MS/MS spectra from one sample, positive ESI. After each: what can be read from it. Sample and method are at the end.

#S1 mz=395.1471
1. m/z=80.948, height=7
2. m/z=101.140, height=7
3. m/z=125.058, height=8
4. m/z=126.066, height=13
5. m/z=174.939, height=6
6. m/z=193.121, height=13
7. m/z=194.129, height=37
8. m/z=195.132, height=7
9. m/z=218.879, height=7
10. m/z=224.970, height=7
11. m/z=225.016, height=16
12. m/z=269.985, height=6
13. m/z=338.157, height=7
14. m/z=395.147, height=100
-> C21H24NaO6+; most likely C21H24O6 as [M+Na]+. No structure assigned. Retention time: 252 s.

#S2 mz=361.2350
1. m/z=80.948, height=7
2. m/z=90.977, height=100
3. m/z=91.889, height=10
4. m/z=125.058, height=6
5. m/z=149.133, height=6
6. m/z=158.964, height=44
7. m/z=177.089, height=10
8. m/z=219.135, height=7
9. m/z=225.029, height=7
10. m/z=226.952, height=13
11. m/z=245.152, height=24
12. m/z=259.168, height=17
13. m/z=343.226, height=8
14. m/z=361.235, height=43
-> Ion formula probably C20H34NaO4+. A better scan would help confirm this. Much of the strong signal is not assigned to this ion. Retention time: 269 s.

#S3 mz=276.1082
1. m/z=84.045, height=4
2. m/z=84.081, height=5, annotation=C5H10N+ (C6H8O7 lost)
3. m/z=86.097, height=7, annotation=C5H12N+ (C6H6O7 lost)
4. m/z=96.044, height=4, annotation=C5H6NO+ (C6H12O6 lost)
5. m/z=98.060, height=7, annotation=C5H8NO+ (C6H10O6 lost)
6. m/z=126.055, height=18, annotation=C6H8NO2+ (C5H10O5 lost)
7. m/z=138.055, height=100, annotation=C7H8NO2+ (C4H10O5 lost)
8. m/z=139.059, height=9
9. m/z=144.066, height=20, annotation=C6H10NO3+ (C5H8O4 lost)
10. m/z=159.028, height=6
11. m/z=168.066, height=16, annotation=C8H10NO3+ (C3H8O4 lost)
12. m/z=173.129, height=7
13. m/z=186.077, height=12, annotation=C8H12NO4+ (C3H6O3 lost)
14. m/z=276.108, height=3, annotation=C11H18NO7+ (precursor)
-> Likely N-Acetylmuramic Acid, CC(=O)NC1C(O)OC(CO)C(O)C1OC(C)C(=O)O (C11H19NO8, [M+H-H2O]+). (p = 0.75). Retention time: 30 s.
Ranked candidates: N-Acetylmuramic Acid, CC(=O)NC1C(O)OC(CO)C(O)C1OC(C)C(=O)O as [M+H-H2O]+ 0.75 | CC(O)=NC1C2OCC(O2)C(O)C1OC(C)C(=O)O as [M+H]+ 0.13 | not listed 0.12

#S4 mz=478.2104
1. m/z=70.066, height=8, annotation=C4H8N+
2. m/z=72.081, height=7, annotation=C4H10N+
3. m/z=84.081, height=8, annotation=C5H10N+
4. m/z=86.097, height=15, annotation=C5H12N+
5. m/z=91.890, height=6
6. m/z=110.071, height=5, annotation=C5H8N3+
7. m/z=113.860, height=5
8. m/z=120.081, height=8, annotation=C8H10N+
9. m/z=208.149, height=4
10. m/z=231.229, height=4
11. m/z=350.790, height=5
12. m/z=360.282, height=5
13. m/z=435.513, height=5
14. m/z=478.210, height=100, annotation=C25H33KN3O4+ (precursor)
-> Ion formula probably C25H33KN3O4+. This ion alone may not settle the call. (p = 0.58). Retention time: 160 s.

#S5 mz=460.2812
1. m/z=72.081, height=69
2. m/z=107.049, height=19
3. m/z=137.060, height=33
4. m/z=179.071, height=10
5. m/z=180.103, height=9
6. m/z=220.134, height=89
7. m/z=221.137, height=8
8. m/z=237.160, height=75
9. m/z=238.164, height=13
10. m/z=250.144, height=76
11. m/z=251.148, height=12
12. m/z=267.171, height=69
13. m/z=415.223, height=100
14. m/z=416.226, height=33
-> Ranked ion formulas (unconfirmed): C25H38N3O5+, score 0.62. If right, neutral C25H37N3O5, [M+H]+. If C25H38N3O5+: assigned ions: 415.223 C23H31N2O5+, 267.171 C14H23N2O3+, 250.144 C14H20NO3+, 237.160 C13H21N2O2+, 220.134 C13H18NO2+, 180.103 C10H14NO2+, 179.071 C10H11O3+, 137.060 C8H9O2+, 107.049 C7H7O+, 72.081 C4H10N+. Losses from the precursor: C2H7N to 415.223. Retention time: 183 s.

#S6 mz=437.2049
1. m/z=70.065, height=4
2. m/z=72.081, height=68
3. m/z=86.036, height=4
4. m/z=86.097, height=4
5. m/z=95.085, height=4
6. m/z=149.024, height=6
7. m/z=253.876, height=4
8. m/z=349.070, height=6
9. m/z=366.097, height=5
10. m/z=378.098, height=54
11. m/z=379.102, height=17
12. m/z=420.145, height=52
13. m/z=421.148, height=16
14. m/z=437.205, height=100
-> The ion is C23H30N2NaO5+. This ion alone may not settle the call. Retention time: 184 s.

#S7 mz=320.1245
1. m/z=72.081, height=12, annotation=C4H10N+
2. m/z=74.060, height=8, annotation=C3H8NO+
3. m/z=84.081, height=10, annotation=C5H10N+
4. m/z=86.096, height=14, annotation=C5H12N+
5. m/z=130.065, height=35, annotation=C9H8N+ (C6H10N2O5 lost)
6. m/z=132.081, height=15, annotation=C9H10N+ (C6H8N2O5 lost)
7. m/z=144.081, height=27, annotation=C10H10N+ (C5H8N2O5 lost)
8. m/z=159.092, height=100, annotation=C10H11N2+ (C5H7NO5 lost)
9. m/z=160.095, height=12
10. m/z=170.060, height=22, annotation=C11H8NO+ (C4H10N2O4 lost)
11. m/z=173.129, height=8
12. m/z=174.132, height=8
13. m/z=257.911, height=8
14. m/z=303.098, height=59, annotation=C15H15N2O5+ (NH3 lost)
-> Tentatively Tryptophyl-Aspartate, NC(Cc1c[nH]c2ccccc12)C(=O)NC(CC(=O)O)C(=O)O or a related isomer (C15H17N3O5, [M+H]+). (p = 0.69). Retention time: 47 s.
Ranked candidates for C15H17N3O5 [M+H]+: Tryptophyl-Aspartate, NC(Cc1c[nH]c2ccccc12)C(=O)NC(CC(=O)O)C(=O)O 0.69 | not listed 0.31

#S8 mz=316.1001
1. m/z=70.065, height=27, annotation=C4H8N+
2. m/z=72.081, height=51, annotation=C4H10N+
3. m/z=84.081, height=100, annotation=C5H10N+
4. m/z=86.097, height=95, annotation=C5H12N+
5. m/z=116.071, height=33, annotation=C5H10NO2+
6. m/z=129.103, height=73
7. m/z=130.050, height=19, annotation=C5H8NO3+ (C6H11NaO5 lost)
8. m/z=133.061, height=34
9. m/z=143.118, height=17
10. m/z=157.134, height=41
11. m/z=159.028, height=51
12. m/z=174.992, height=16
13. m/z=201.124, height=18
14. m/z=316.101, height=36, annotation=C11H19NNaO8+ (precursor)
-> Tentatively N-Acetylmuramic Acid, CC(=O)NC1C(O)OC(CO)C(O)C1OC(C)C(=O)O (C11H19NO8, [M+Na]+). Class: Organooxygen compounds. This ion alone may not settle the call. (p = 0.56). Retention time: 22 s.

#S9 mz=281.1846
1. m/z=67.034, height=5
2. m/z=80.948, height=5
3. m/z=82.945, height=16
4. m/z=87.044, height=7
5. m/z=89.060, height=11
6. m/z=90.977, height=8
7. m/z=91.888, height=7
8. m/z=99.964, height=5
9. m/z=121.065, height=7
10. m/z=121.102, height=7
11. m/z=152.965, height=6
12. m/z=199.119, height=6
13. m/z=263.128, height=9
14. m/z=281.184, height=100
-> The ion is C13H26N2NaO3+. This ion alone may not settle the call. Retention time: 172 s.

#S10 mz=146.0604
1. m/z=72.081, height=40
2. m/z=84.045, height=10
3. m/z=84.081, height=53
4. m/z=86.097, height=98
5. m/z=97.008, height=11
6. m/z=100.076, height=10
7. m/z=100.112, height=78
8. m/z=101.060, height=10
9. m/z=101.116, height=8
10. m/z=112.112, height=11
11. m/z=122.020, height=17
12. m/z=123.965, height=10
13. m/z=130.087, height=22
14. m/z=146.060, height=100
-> Ion formula probably C9H8NO+. Possibly formed in the source. Much of the strong signal is not assigned to this ion. Retention time: 44 s.

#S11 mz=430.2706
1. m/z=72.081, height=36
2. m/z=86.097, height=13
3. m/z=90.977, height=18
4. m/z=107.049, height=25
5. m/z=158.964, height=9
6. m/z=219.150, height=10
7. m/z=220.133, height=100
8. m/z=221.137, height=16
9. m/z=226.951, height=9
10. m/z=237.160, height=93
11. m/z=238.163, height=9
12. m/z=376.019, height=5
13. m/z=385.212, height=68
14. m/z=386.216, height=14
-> Ranked ion formulas (unconfirmed): C24H36N3O4+, score 0.56. If right, neutral C24H35N3O4, [M+H]+. If C24H36N3O4+: main product ions: 385.212 C22H29N2O4+, 237.160 C13H21N2O2+, 220.133 C13H18NO2+, 219.150 C13H19N2O+, 107.049 C7H7O+, 86.097 C5H12N+, 72.081 C4H10N+. Losses from the precursor: C2H7N to 385.212. Retention time: 181 s.

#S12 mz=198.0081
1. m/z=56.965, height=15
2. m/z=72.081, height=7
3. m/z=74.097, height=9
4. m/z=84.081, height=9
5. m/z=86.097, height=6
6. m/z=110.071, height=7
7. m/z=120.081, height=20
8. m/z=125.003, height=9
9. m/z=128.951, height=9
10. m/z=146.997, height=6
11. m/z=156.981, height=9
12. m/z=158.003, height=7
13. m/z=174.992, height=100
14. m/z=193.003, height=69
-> Reads as metal adduct ion. (p = 0.59). Retention time: 23 s.

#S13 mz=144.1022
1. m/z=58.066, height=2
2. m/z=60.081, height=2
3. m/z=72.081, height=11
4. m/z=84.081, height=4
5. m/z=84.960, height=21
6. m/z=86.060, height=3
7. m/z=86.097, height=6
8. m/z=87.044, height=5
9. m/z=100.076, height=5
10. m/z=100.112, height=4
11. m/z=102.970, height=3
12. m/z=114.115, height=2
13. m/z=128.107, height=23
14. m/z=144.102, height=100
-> The ion is C7H14NO2+. Retention time: 15 s.

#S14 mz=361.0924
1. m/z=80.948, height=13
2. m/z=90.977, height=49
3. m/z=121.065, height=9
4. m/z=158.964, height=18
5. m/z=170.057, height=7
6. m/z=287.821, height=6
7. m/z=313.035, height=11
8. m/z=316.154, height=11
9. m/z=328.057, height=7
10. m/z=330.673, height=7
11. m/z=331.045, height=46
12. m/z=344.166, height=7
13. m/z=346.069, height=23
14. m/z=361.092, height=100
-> C18H17O8+; most likely C18H16O8 as [M+H]+. No structure assigned. Retention time: 189 s.

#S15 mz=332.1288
1. m/z=66.053, height=4
2. m/z=77.877, height=5
3. m/z=82.945, height=5
4. m/z=97.065, height=6, annotation=C6H9O+
5. m/z=107.129, height=4
6. m/z=109.065, height=5, annotation=C7H9O+
7. m/z=113.947, height=4
8. m/z=128.954, height=20
9. m/z=129.900, height=5
10. m/z=163.039, height=100, annotation=C9H7O3+ (C12H11N lost)
11. m/z=164.043, height=8
12. m/z=170.097, height=55, annotation=C12H12N+ (C9H6O3 lost)
13. m/z=207.767, height=5
14. m/z=332.128, height=57, annotation=C21H18NO3+ (precursor)
-> Ion formula probably C21H18NO3+. (p = 0.55). Retention time: 260 s.

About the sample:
Species: Homo sapiens
MS platform: Q Exactive
Preparation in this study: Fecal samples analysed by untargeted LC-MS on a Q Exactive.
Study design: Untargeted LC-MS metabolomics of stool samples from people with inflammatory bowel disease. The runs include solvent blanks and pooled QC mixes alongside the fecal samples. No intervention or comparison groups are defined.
Material: feces
Clinical group: inflammatory bowel disease
Data set: IBD Stool Samples Metabolomics
